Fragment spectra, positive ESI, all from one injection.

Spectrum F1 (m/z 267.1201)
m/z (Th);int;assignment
59.0491;13;C3H7O+
89.0596;21;C4H9O2+
95.0855;10;C7H11+
97.0647;6;C6H9O+
99.0439;5;C5H7O2+
103.0752;5;C5H11O2+
109.0647;10;C7H9O+
109.1010;7;C8H13+
119.0854;5;C9H11+
121.1010;8;
123.0416;6;C5H8NaO2+
123.0803;14;
139.0753;5;C8H11O2+
163.1119;5;C11H15O+
169.0858;9;C9H13O3+ (C3H7NaO2 lost)
179.1038;11;C9H16NaO2+ (C3H4O3 lost)
189.1274;5;
191.1066;6;C12H15O2+ (H5NaO3 lost)
192.1380;7;
202.0777;8;
207.1378;7;
209.0783;26;C9H14NaO4+ (C3H6O lost)
209.1170;17;C12H17O3+ (H3NaO2 lost)
231.1377;5;
244.8856;5;
249.1111;6;
249.1485;8;
267.1202;100;C12H20NaO5+ precursor
Interpretation: C12H20NaO5+; most likely C12H20O5 as [M+Na]+. No structure assigned. This scan alone may not settle the call. Estimated probability 0.80. Retention 3.3 min.

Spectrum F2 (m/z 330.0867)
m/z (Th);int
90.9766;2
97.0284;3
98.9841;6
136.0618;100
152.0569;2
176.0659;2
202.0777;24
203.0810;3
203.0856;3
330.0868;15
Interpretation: Low-mass fragments fit 136.0618 C5H6N5+. Possible markers: 136.0618 (protonated adenine). Candidate ion formulas, none certain: C11H16N5O5S+, score 0.35. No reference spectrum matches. Retention 1.2 min.

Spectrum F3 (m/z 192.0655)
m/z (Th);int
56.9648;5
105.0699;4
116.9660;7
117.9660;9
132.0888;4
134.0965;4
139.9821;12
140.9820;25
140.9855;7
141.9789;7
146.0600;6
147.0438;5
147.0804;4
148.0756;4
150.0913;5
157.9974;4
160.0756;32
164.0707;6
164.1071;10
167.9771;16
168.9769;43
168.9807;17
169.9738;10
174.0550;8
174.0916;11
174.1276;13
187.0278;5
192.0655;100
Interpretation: Best ion formula, uncertain: C10H10NO3+. This ion alone may not settle the call. Retention 3.0 min.

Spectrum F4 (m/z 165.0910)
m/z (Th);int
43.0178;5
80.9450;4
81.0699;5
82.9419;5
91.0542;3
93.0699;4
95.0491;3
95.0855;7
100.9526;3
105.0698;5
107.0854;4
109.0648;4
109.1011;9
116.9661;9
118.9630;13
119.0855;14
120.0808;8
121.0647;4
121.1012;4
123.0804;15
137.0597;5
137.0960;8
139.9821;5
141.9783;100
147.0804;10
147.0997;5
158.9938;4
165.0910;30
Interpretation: Ion formula C10H13O2+; adduct and structure open. Retention 1.6 min.

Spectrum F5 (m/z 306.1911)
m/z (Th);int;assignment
95.0491;10;C6H7O+
95.0854;10;C7H11+
97.0646;40;C6H9O+
101.0595;15;C5H9O2+
107.0853;15;C8H11+
109.0647;19;C7H9O+
109.1011;17;C8H13+
113.0595;11;C6H9O2+
115.0752;46;C6H11O2+
120.0806;10;
121.1012;11;
123.0804;24;
125.0596;16;C7H9O2+
137.0595;17;C8H9O2+
165.0910;15;C10H13O2+
169.0859;12;
170.1175;25;C9H16NO2+
177.0496;57;
202.0777;52;
207.1378;15;C13H19O2+ (CH9NO4 lost)
243.1224;13;C12H19O5+ (C2H9NO lost)
244.1542;24;C12H22NO4+ (C2H6O2 lost)
246.1122;11;
274.1801;12;
288.1230;12;
288.1594;29;
288.1956;51;
306.1898;100;C14H28NO6+ precursor
Interpretation: Best ion formula, uncertain: C14H28NO6+. This spectrum alone may not be enough to confirm it. Estimated probability 0.76. Retention 3.6 min.

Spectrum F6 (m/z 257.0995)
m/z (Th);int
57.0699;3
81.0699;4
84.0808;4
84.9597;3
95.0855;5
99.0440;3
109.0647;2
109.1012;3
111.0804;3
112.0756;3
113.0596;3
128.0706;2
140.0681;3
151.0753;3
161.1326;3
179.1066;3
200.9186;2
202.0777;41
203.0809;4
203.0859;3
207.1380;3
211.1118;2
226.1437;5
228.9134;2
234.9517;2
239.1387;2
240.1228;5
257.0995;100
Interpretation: Low-mass fragments fit 128.0706 C6H10NO2+, 113.0596 C6H9O2+, 112.0756 C6H10NO+, 111.0804 C7H11O+, 99.0440 C5H7O2+, 95.0855 C7H11+, 84.0808 C5H10N+, 81.0699 C6H9+, 57.0699 C4H9+. Formula: undetermined. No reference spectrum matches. Retention 2.1 min.

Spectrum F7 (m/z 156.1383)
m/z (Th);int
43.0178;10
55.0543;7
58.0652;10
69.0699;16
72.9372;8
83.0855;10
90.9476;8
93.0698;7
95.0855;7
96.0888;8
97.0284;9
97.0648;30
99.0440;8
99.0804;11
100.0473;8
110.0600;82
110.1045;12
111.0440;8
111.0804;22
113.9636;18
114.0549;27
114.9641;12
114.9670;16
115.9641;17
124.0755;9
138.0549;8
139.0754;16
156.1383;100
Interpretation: Best ion formula, uncertain: C9H18NO+. Retention 3.0 min.

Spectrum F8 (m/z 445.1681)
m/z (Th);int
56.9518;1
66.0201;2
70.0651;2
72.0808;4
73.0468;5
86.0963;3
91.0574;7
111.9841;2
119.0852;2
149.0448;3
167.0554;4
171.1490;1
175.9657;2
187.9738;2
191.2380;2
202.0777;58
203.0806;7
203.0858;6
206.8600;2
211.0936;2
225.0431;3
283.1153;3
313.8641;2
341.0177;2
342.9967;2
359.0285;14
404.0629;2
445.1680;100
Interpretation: Low-mass fragments fit 86.0963 C5H12N+, 72.0808 C4H10N+. Formula: undetermined. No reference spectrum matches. Retention 3.1 min.

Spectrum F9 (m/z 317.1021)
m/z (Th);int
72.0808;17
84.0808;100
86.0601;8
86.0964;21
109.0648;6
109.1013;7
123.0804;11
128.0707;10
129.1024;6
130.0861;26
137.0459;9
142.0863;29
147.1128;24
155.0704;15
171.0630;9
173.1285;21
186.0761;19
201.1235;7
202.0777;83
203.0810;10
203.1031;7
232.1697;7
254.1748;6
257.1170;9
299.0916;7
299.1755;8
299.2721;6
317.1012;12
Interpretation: Low-mass fragments fit 173.1285 C8H17N2O2+, 155.0704 C8H11O3+, 147.1128 C6H15N2O2+, 142.0863 C7H12NO2+, 137.0459 C5H5N4O+, 130.0861 C6H12NO2+, 129.1024 C6H13N2O+, 128.0707 C6H10NO2+, 109.1013 C8H13+, 109.0648 C7H9O+, 86.0964 C5H12N+, 86.0601 C4H8NO+, 84.0808 C5H10N+, 72.0808 C4H10N+. Possible markers: 86.0964 (leucine or isoleucine immonium), 84.0808 (lysine or pipecolate immonium). Formula: undetermined. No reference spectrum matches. Retention 2.6 min.

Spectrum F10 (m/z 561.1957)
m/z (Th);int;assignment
84.0444;4;
86.0964;100;C5H12N+
103.0389;12;C4H7O3+
111.0439;1;
127.0389;1;
130.0498;3;
132.1018;2;
152.1069;3;
188.1280;20;C9H18NO3+
198.1124;4;
202.0777;3;
206.1385;36;C9H20NO4+
243.1339;5;C11H19N2O4+
254.1384;4;C13H20NO4+
272.1491;5;C13H22NO5+
299.1599;2;
317.1706;25;C14H25N2O6+
318.1547;9;C14H24NO7+
329.0536;1;
335.1812;72;C14H27N2O7+
336.1843;1;
377.1918;1;
414.1426;2;
432.1532;3;
463.2283;1;
543.1853;3;
561.1959;14;C20H37N2O14S+ precursor
Interpretation: Best ion formula, uncertain: C20H37N2O14S+. Estimated probability 0.65. Retention 2.0 min.

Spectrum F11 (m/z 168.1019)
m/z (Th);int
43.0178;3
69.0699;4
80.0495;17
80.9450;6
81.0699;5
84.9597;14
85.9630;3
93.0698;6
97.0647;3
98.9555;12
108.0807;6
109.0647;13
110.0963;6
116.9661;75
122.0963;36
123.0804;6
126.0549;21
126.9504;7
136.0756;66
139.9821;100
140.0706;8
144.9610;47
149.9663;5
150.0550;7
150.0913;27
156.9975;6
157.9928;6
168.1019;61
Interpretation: Best ion formula, uncertain: C9H14NO2+. Possibly formed in the source. Retention 1.8 min.

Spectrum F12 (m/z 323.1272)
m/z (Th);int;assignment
56.0496;6;C3H6N+
83.0856;7;C6H11+
84.0444;10;C4H6NO+
88.0393;47;C3H6NO2+
95.0855;8;C7H11+
97.0648;9;C6H9O+
101.0597;5;C5H9O2+
107.0855;5;C8H11+
109.0648;5;C7H9O+
109.1012;9;C8H13+
116.0707;13;C5H10NO2+
121.1011;10;
123.0805;11;
123.1168;6;
137.0961;9;
139.0754;5;C8H11O2+
163.0424;12;C6H11O3S+
179.1068;7;C11H15O2+
180.0689;44;C6H14NO3S+
202.0777;100;
203.0807;5;
203.0858;8;C8H15N2O2S+
217.1224;5;
228.9137;5;
245.1174;8;
305.1744;5;
305.2115;5;
323.1264;8;C12H23N2O6S+ precursor
Interpretation: C12H23N2O6S+; most likely C12H22N2O6S as [M+H]+. No structure assigned. Likely class: Carboxylic acids and derivatives. This scan alone may not settle the call. Estimated probability 0.83. Retention 1.2 min.

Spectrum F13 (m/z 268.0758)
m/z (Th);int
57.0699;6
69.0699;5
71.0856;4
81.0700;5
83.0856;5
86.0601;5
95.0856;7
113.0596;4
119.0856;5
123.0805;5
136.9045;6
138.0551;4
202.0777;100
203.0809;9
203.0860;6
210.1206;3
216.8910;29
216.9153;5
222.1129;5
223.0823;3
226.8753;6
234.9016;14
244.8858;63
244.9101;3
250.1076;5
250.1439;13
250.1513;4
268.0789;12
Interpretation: Low-mass fragments fit 95.0856 C7H11+, 86.0601 C4H8NO+, 83.0856 C6H11+, 69.0699 C5H9+, 57.0699 C4H9+. Formula: undetermined. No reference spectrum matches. Retention 1.8 min.

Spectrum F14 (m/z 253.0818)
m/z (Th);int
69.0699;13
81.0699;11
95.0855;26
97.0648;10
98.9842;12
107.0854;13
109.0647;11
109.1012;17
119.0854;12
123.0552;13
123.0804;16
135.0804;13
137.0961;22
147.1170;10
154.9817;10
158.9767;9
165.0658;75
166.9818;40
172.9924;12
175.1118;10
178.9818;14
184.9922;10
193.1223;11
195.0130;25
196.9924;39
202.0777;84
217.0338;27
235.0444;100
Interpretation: Ion formula C11H13N2O5+; adduct and structure open. This scan alone may not settle the call. Retention 2.7 min.

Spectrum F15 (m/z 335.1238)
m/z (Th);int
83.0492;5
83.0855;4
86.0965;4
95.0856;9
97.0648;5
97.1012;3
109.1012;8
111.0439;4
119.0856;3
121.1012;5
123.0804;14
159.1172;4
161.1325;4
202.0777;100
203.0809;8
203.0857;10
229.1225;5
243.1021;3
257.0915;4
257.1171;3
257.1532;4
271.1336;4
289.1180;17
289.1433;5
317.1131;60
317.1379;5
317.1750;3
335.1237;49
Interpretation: Best ion formula, uncertain: C16H19N2O6+. This ion alone may not settle the call. Retention 1.9 min.

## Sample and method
Source given for the study: environmental samples
Method: laboratory 19
Material: algae extract
Extract: PPL solid-phase extraction
Project: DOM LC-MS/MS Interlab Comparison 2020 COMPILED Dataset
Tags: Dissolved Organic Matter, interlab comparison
